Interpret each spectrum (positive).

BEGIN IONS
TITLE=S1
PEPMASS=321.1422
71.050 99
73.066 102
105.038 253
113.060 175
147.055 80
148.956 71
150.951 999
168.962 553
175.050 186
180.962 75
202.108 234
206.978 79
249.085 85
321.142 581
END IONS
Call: Low-mass fragments fit 113.060 C6H9O2+, 71.050 C4H7O+. Observed at 2.4 min.

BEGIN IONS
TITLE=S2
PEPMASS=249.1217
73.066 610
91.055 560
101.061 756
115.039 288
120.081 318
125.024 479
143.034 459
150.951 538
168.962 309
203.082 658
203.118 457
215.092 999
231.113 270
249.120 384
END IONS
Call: Mass differences fit H2O to 231.113. Low-mass fragments fit 125.024 C6H5O3+, 120.081 C8H10N+, 115.039 C5H7O3+, 101.061 C5H9O2+, 91.055 C7H7+. Possible markers: 120.081 (phenylalanine immonium), 91.055 (benzyl or tropylium). Observed at 2.5 min.

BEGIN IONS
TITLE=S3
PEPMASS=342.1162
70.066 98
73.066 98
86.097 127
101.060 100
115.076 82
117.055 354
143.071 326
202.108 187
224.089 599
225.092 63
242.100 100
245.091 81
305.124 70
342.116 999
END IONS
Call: Low-mass fragments fit 143.071 C7H11O3+, 117.055 C5H9O3+, 115.076 C6H11O2+, 101.060 C5H9O2+, 86.097 C5H12N+, 73.066 C4H9O+. Possible markers: 86.097 (leucine or isoleucine immonium). Candidate ion formulas, none certain: C13H21NNaO8+ (score 0.19, explains 82%). Observed at 2.5 min.

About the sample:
Organism or sample type: Fusarium fujikuroi
Acquired on: Q Exactive
Treatment: conditioned medium of R. solanacearum GMI1000 (ralsolamycin producer)
Medium: low-nitrogen ICI medium (6 mM NH4NO3)
Material: culture extract
Dataset: Fusarium
Repository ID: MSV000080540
